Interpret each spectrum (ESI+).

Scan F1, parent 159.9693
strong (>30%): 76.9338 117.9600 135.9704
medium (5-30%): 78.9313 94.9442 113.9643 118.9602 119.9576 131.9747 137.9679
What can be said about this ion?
Reads as inorganic or metal-containing ion. Confidence 0.80. tR 6.1 min.

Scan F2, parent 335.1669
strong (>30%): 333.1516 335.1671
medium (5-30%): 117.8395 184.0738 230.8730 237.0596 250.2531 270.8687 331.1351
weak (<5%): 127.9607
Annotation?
Reads as iron adduct ion (FeC18H31O2+). A better scan would help confirm this. Confidence 0.75. tR 6.1 min.

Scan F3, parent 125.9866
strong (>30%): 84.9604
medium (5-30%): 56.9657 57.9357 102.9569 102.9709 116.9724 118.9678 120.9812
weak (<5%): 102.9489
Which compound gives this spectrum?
Reads as inorganic or metal-containing ion. Confidence 0.80. tR 6.1 min.

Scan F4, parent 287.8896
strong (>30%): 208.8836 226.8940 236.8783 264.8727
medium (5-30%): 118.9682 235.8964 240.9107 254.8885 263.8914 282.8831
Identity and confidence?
Reads as inorganic or metal-containing ion. Confidence 0.80. tR 6.1 min.

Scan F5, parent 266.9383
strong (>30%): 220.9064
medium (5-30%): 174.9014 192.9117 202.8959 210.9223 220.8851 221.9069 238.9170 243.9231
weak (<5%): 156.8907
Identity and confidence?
Reads as inorganic or metal-containing ion. Confidence 0.80. tR 6.1 min.

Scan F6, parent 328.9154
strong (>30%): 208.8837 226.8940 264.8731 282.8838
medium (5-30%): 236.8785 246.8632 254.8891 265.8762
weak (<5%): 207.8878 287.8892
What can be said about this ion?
Reads as inorganic or metal-containing ion. Confidence 0.80. tR 6.1 min.

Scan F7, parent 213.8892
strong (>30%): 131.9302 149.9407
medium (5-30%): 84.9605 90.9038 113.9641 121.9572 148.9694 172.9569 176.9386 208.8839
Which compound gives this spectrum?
Reads as inorganic or metal-containing ion. Confidence 0.80. tR 6.1 min.

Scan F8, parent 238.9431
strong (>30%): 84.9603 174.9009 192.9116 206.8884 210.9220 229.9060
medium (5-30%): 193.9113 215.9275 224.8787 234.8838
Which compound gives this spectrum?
Reads as inorganic or metal-containing ion. Confidence 0.80. tR 6.1 min.

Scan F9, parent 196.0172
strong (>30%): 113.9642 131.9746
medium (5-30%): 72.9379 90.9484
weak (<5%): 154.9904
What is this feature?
Reads as inorganic or metal-containing ion. Confidence 0.80. tR 6.2 min.

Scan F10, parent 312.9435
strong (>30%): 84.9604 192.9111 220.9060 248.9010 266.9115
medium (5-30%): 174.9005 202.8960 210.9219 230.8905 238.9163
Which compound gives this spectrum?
Reads as inorganic or metal-containing ion. Confidence 0.80. tR 6.2 min.

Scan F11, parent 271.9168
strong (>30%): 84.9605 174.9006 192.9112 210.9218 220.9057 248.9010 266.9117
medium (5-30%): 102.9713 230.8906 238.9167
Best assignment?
Reads as inorganic or metal-containing ion. Confidence 0.80. tR 6.2 min.

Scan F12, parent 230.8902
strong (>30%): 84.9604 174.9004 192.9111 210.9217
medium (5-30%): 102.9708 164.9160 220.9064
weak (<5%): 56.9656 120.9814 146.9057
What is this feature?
Reads as inorganic or metal-containing ion. Confidence 0.80. tR 6.2 min.

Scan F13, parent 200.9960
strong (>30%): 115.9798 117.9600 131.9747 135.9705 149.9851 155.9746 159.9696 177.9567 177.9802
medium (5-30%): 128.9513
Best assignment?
Reads as inorganic or metal-containing ion. Confidence 0.80. tR 6.2 min.

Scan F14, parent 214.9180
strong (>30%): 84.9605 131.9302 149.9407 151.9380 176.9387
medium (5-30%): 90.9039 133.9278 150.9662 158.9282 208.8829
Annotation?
Reads as inorganic or metal-containing ion. Confidence 0.80. tR 6.2 min.

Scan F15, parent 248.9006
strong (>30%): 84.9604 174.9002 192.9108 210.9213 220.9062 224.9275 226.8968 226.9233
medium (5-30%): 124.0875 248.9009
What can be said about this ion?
Reads as inorganic or metal-containing ion. Confidence 0.80. tR 6.3 min.

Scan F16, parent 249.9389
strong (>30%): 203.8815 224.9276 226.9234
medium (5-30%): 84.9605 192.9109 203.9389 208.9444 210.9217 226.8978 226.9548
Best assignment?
Reads as inorganic or metal-containing ion. Confidence 0.80. tR 6.3 min.

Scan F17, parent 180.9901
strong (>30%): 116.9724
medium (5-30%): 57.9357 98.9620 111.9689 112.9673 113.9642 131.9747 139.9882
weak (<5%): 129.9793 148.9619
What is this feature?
Reads as inorganic or metal-containing ion. Confidence 0.80. tR 6.4 min.

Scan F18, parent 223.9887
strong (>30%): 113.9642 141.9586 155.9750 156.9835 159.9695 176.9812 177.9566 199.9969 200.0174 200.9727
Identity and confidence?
Reads as inorganic or metal-containing ion. Confidence 0.80. tR 6.4 min.

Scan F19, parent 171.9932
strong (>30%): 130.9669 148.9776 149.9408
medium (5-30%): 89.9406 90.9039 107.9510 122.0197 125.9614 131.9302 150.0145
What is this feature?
Reads as inorganic or metal-containing ion. Confidence 0.80. tR 6.4 min.

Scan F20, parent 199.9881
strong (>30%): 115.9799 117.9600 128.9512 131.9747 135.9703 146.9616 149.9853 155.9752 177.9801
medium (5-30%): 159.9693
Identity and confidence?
Reads as inorganic or metal-containing ion. Confidence 0.80. tR 6.4 min.

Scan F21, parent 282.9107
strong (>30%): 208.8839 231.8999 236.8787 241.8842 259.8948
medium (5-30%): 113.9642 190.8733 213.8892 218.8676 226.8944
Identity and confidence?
Reads as inorganic or metal-containing ion. Confidence 0.80. tR 6.4 min.

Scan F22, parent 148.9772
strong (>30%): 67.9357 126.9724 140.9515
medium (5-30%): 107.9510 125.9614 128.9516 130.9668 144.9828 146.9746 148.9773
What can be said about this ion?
Reads as inorganic or metal-containing ion. Confidence 0.80. tR 6.5 min.

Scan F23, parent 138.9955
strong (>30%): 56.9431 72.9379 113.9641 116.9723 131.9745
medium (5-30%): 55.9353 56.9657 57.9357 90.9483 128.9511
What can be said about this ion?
Reads as inorganic or metal-containing ion. Confidence 0.80. tR 6.5 min.

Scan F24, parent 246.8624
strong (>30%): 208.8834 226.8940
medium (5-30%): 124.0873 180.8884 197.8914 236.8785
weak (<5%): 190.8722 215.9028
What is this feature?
Reads as inorganic or metal-containing ion. Confidence 0.80. tR 6.5 min.

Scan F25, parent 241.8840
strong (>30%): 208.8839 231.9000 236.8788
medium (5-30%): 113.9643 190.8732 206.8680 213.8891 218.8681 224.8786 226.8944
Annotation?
Reads as inorganic or metal-containing ion. Confidence 0.80. tR 6.5 min.

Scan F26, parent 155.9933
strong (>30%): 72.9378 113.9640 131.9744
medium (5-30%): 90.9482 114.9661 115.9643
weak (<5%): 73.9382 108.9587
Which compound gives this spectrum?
Reads as inorganic or metal-containing ion. Confidence 0.80. tR 6.5 min.

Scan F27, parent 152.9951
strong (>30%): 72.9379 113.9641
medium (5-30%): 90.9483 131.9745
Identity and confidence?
Reads as inorganic or metal-containing ion. Confidence 0.80. tR 6.5 min.

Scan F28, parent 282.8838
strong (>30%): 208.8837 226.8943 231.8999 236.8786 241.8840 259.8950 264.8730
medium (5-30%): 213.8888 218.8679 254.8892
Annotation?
Reads as inorganic or metal-containing ion. Confidence 0.80. tR 6.5 min.

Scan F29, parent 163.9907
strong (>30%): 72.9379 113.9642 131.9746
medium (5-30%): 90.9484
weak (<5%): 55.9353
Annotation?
Reads as inorganic or metal-containing ion. Confidence 0.80. tR 6.5 min.

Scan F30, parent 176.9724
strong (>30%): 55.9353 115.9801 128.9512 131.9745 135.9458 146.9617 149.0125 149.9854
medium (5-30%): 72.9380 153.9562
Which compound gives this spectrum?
Reads as inorganic or metal-containing ion. Confidence 0.80. tR 6.5 min.

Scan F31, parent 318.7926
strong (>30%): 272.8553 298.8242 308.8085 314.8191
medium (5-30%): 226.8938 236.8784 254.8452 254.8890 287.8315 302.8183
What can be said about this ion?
Reads as inorganic or metal-containing ion. Confidence 0.80. tR 6.5 min.

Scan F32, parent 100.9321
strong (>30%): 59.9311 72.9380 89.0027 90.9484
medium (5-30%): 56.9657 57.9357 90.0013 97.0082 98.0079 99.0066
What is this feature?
Reads as iron adduct ion (FeCHO2+). Confidence 0.97. tR 6.5 min.

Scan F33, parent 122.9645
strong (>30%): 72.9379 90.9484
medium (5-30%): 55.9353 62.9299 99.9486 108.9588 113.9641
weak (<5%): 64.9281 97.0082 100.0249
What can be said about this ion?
Reads as inorganic or metal-containing ion. Confidence 0.80. tR 6.6 min.

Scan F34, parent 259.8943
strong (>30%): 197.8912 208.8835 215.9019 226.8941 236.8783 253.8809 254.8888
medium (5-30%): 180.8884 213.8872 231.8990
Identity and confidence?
Reads as inorganic or metal-containing ion. Confidence 0.80. tR 6.6 min.

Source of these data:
Mass spectrometer: Q Exactive
This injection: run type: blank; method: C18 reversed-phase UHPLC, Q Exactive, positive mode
Data set: Lab Serum Samples - No Phree Kit 020520
Tags: mouse, serum
